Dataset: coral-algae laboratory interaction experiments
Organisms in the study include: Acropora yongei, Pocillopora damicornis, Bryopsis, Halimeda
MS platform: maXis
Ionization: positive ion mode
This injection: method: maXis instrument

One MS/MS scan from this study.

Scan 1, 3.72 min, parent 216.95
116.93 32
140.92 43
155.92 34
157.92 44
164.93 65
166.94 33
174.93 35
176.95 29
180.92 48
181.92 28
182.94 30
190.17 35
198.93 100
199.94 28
Likely inorganic or metal-containing ion.
